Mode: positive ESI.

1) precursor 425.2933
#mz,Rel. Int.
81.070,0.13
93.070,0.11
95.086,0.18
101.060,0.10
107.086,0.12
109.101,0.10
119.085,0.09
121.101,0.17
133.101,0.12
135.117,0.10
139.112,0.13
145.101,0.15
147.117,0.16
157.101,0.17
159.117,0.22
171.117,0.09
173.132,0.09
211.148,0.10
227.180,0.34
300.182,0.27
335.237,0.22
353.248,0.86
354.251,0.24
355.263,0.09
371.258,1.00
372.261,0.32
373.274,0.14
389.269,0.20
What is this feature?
Small ions: 173.132 C13H17+, 171.117 C13H15+, 159.117 C12H15+, 157.101 C12H13+, 147.117 C11H15+, 145.101 C11H13+, 135.117 C10H15+, 133.101 C10H13+, 119.085 C9H11+, 109.101 C8H13+, 107.086 C8H11+, 95.086 C7H11+, 93.070 C7H9+, 81.070 C6H9+. tR 215 s.

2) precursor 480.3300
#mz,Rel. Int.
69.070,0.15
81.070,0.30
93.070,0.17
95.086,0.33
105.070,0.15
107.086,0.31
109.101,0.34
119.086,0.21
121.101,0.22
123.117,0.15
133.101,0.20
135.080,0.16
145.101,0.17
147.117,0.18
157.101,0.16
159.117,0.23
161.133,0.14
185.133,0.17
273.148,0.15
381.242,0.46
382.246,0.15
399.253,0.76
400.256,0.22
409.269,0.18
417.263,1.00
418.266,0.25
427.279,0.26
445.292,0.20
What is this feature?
Mass differences fit H2O + NH3 to 445.292. Small ions: 161.133 C12H17+, 159.117 C12H15+, 157.101 C12H13+, 147.117 C11H15+, 145.101 C11H13+, 133.101 C10H13+, 123.117 C9H15+, 119.086 C9H11+, 109.101 C8H13+, 107.086 C8H11+, 105.070 C8H9+, 95.086 C7H11+, 93.070 C7H9+, 81.070 C6H9+, 69.070 C5H9+. Candidate ion formulas, none certain: C27H46NO6+, score 0.24. tR 216 s.

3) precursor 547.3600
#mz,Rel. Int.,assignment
69.034,0.03,
81.070,0.07,C6H9+
83.086,0.05,C6H11+
95.086,0.02,
105.034,1.00,C7H5O+
106.037,0.11,
107.049,0.62,C7H7O+
108.052,0.05,
109.101,0.05,C8H13+
119.085,0.02,
121.101,0.05,
126.091,0.02,
127.039,0.12,C6H7O3+
140.068,0.18,
180.102,0.12,
231.065,0.02,
249.075,0.04,C13H13O5+
267.086,0.23,C13H15O6+
268.089,0.05,
299.175,0.42,
300.182,0.68,
301.188,0.20,
361.235,0.02,
379.247,0.04,
423.251,0.09,
424.259,0.12,
425.261,0.04,
547.364,0.87,C30H52NaO7+ precursor
Annotation?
Likely formula C30H52O7 ([M+Na]+, ion C30H52NaO7+). A better scan would help confirm this. Estimated probability 0.77. tR 216 s.

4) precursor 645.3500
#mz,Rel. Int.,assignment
55.055,0.20,C4H7+
83.086,0.27,C6H11+
89.060,0.22,
126.091,0.53,C7H12NO+
140.068,0.17,C5H8N4O+•
150.092,0.23,C9H12NO+
162.091,0.18,C10H12NO+
164.071,0.20,C9H10NO2+
166.087,0.30,C9H12NO2+
168.102,0.33,C9H14NO2+
180.102,0.94,C10H14NO2+
181.105,0.22,
196.097,0.40,C10H14NO3+
206.081,0.26,C11H12NO3+
210.113,1.00,C11H16NO3+
211.116,0.52,
293.185,0.21,C16H25N2O3+
303.169,0.37,C17H23N2O3+
304.173,0.30,
308.112,0.26,C15H18NO6+
335.197,0.42,C18H27N2O4+
336.200,0.46,
359.161,0.24,C19H23N2O5+
377.170,0.27,C19H25N2O6+
395.181,0.84,C19H27N2O7+
396.185,0.20,
484.243,0.17,C26H34N3O6+
520.266,0.30,
Identity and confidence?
Tentative composition C33H49N4O9+. This ion alone may not settle the call. Estimated probability 0.64. tR 217 s.

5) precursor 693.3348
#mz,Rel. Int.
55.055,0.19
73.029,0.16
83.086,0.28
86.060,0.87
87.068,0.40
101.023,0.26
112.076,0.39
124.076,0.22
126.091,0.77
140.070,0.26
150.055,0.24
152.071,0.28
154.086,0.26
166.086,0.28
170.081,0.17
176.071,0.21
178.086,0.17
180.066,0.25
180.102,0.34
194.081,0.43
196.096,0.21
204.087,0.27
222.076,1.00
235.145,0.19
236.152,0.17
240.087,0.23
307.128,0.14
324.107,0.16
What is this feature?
Small ions: 101.023 C4H5O3+, 86.060 C4H8NO+, 83.086 C6H11+, 73.029 C3H5O2+, 55.055 C4H7+. tR 217 s.

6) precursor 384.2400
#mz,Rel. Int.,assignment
67.055,0.04,C5H7+
79.054,0.04,
81.070,0.10,C6H9+
93.070,0.09,C7H9+
95.086,0.09,C7H11+
100.039,0.04,
105.070,0.04,C8H9+
107.086,0.07,C8H11+
109.101,0.06,C8H13+
119.086,0.05,C9H11+
121.101,0.08,
131.086,0.05,C10H11+
133.101,0.04,C10H13+
135.117,0.04,C10H15+
145.101,0.05,C11H13+
147.117,0.04,C11H15+
157.101,0.04,C12H13+
159.117,0.04,
171.117,0.07,C13H15+
219.175,0.08,C15H23O+
248.201,0.20,C16H26NO+
254.211,0.15,C15H28NO2+
266.211,1.00,C16H28NO2+
267.215,0.18,
318.206,0.04,C19H28NO3+
336.217,0.14,C19H30NO4+
349.217,0.04,
367.227,0.07,
Which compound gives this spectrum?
Tentative composition C20H34NO6+. Estimated probability 0.76. tR 217 s.

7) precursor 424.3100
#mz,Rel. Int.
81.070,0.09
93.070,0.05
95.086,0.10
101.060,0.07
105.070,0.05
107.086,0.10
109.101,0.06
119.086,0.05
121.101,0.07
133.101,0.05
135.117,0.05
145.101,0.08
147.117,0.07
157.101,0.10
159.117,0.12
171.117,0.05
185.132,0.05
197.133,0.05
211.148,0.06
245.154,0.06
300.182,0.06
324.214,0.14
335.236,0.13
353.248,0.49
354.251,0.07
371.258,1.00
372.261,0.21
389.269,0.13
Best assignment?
Small ions: 159.117 C12H15+, 157.101 C12H13+, 147.117 C11H15+, 145.101 C11H13+, 133.101 C10H13+, 119.086 C9H11+, 109.101 C8H13+, 107.086 C8H11+, 105.070 C8H9+, 95.086 C7H11+, 93.070 C7H9+, 81.070 C6H9+. tR 217 s.

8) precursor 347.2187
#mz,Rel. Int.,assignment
57.070,0.94,C4H9+
60.045,0.19,
81.070,0.34,C6H9+
83.086,0.17,C6H11+
93.070,0.22,C7H9+
95.086,0.39,C7H11+
105.070,0.17,C8H9+
107.049,1.00,C7H7O+
107.086,0.33,C8H11+
109.101,0.21,C8H13+
119.086,0.20,C9H11+
121.101,0.54,
123.080,0.17,C8H11O+
133.101,0.20,C10H13+
135.117,0.51,C10H15+
145.101,0.15,C11H13+
147.117,0.20,C11H15+
149.133,0.31,C11H17+
161.133,0.30,C12H17+
163.112,0.19,C11H15O+
180.102,0.21,
181.086,0.28,C10H13O3+
283.169,0.23,C19H23O2+
283.205,0.62,C20H27O+
284.208,0.16,
301.215,0.24,C20H29O2+
329.211,0.35,C21H29O3+
347.223,0.35,C21H31O4+ precursor
Which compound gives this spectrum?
Likely formula C21H30O4 ([M+H]+, ion C21H31O4+). Estimated probability 0.85. tR 218 s.

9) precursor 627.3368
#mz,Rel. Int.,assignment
55.055,0.12,C4H7+
83.086,0.26,C6H11+
108.081,0.04,C7H10N+
124.075,0.03,
126.091,0.96,C7H12NO+
127.095,0.07,
138.091,0.04,C8H12NO+
148.076,0.04,
150.091,0.28,C9H12NO+
166.086,0.89,C9H12NO2+
167.090,0.08,
168.102,0.17,C9H14NO2+
180.102,0.19,C10H14NO2+
184.097,1.00,C9H14NO3+
185.100,0.09,
275.175,0.14,C16H23N2O2+
291.170,0.78,C16H23N2O3+
292.173,0.12,
293.186,0.09,C16H25N2O3+
301.154,0.04,
303.170,0.06,C17H23N2O3+
309.180,0.27,C16H25N2O4+
310.184,0.05,
359.160,0.08,C19H23N2O5+
377.172,0.11,C19H25N2O6+
466.232,0.07,C26H32N3O5+
484.244,0.05,C26H34N3O6+
502.254,0.07,C26H36N3O7+
Which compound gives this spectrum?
Likely formula C33H46N4O8 ([M+H]+, ion C33H47N4O8+). Class: Tetrapyrroles and derivatives. Estimated probability 0.81. tR 218 s.

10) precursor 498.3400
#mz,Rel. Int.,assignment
69.070,0.28,C5H9+
75.027,0.56,
81.070,0.62,C6H9+
93.070,0.44,C7H9+
95.086,0.68,C7H11+
105.070,0.35,C8H9+
107.086,0.59,C8H11+
109.101,0.80,C8H13+
119.086,0.47,C9H11+
121.101,0.55,
131.086,0.34,C10H11+
133.101,0.39,C10H13+
145.101,0.46,C11H13+
147.117,0.41,C11H15+
157.101,0.38,C12H13+
159.117,0.54,C12H15+
161.132,0.36,C12H17+
171.117,0.31,C13H15+
173.132,0.36,C13H17+
180.102,0.35,C10H14NO2+
297.221,0.34,
315.232,0.34,
391.260,0.36,
409.270,0.78,
410.274,0.27,
427.280,1.00,
445.291,0.93,
481.292,0.28,
What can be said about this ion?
Tentative composition C27H48NO7+. This ion alone may not settle the call. Estimated probability 0.68. tR 219 s.

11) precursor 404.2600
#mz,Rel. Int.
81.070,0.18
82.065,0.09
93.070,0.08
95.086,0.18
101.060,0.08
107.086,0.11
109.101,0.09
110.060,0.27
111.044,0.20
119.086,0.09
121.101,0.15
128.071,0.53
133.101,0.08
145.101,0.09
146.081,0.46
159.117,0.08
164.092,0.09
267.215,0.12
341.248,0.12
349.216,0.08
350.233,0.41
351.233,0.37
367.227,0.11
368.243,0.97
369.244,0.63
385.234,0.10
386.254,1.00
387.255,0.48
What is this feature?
Small ions: 159.117 C12H15+, 146.081 C6H12NO3+, 145.101 C11H13+, 133.101 C10H13+, 119.086 C9H11+, 109.101 C8H13+, 107.086 C8H11+, 95.086 C7H11+, 93.070 C7H9+, 82.065 C5H8N+, 81.070 C6H9+. tR 219 s.

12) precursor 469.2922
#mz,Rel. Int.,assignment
67.055,0.03,C5H7+
81.070,0.06,C6H9+
85.065,0.11,C5H9O+
93.070,0.04,C7H9+
95.086,0.07,C7H11+
105.070,0.03,C8H9+
107.086,0.06,C8H11+
109.101,0.07,C8H13+
119.086,0.04,C9H11+
121.101,0.05,
125.096,0.09,C8H13O+
133.101,0.04,C10H13+
145.101,0.05,C11H13+
147.117,0.04,C11H15+
149.132,0.03,C11H17+
157.101,0.04,C12H13+
159.117,0.05,C12H15+
161.133,0.03,C12H17+
171.117,0.03,C13H15+
185.132,0.03,C14H17+
199.148,0.03,C15H19+
213.164,0.03,C16H21+
251.180,0.03,C19H23+
301.154,0.46,
379.300,0.05,
397.312,0.06,
415.323,0.04,
469.293,1.00,C27H42NaO5+ precursor
What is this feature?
Likely formula C27H42O5 ([M+Na]+, ion C27H42NaO5+). A better scan would help confirm this. Estimated probability 0.86. tR 219 s.

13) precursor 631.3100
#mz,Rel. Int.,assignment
89.060,0.03,
126.091,0.06,C7H12NO+
132.042,0.11,C6H7NNaO+
140.068,0.04,
146.058,0.05,C7H9NNaO+
166.087,0.04,C9H12NO2+
168.102,0.02,
180.102,0.13,C10H14NO2+
184.097,0.03,
202.084,0.42,C10H13NNaO2+
203.087,0.04,
204.063,0.21,C9H11NNaO3+
205.071,0.07,
206.079,0.06,C9H13NNaO3+
302.137,0.02,
320.148,0.03,
325.152,0.20,
326.158,0.04,
327.131,0.03,
329.147,1.00,
330.150,0.15,
344.149,0.04,
631.311,0.03,C33H44N4NaO7+ precursor
What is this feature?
Tentative composition C33H44N4NaO7+. Estimated probability 0.51. tR 219 s.
Ranked candidates for C33H44N4O7 [M+Na]+: CCC1=C(C)C(Cc2[nH]c(Cc3[nH]c(CC4NC(=O)C(C)=C4CCO)c(C)c3CCC(=O)O)c(CCC(=O)O)c2C)NC1=O, p=25%; none of these, p=75%

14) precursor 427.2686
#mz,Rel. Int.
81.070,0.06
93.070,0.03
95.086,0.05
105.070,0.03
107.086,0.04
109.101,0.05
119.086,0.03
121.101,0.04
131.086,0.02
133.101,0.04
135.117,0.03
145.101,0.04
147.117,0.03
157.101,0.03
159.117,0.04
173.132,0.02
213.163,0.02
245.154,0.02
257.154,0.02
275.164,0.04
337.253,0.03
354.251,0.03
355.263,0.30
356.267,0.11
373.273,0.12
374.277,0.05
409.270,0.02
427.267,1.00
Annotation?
Tentative composition C21H40NaO7+. This ion alone may not settle the call. tR 220 s.

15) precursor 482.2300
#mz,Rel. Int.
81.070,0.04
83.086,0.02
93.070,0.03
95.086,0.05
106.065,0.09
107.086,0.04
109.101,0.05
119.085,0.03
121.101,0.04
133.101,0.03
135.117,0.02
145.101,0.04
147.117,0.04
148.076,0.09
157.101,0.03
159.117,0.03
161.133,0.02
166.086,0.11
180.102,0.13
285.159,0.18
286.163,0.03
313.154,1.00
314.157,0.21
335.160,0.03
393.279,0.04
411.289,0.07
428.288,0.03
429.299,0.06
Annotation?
Small ions: 106.065 C7H8N+, 95.086 C7H11+. tR 221 s.

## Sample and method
Organism: Rattus norvegicus
Mass spectrometer: Q Exactive
Material: feces
Title: ONR RatStudy
Tags: Sleep Deprivation
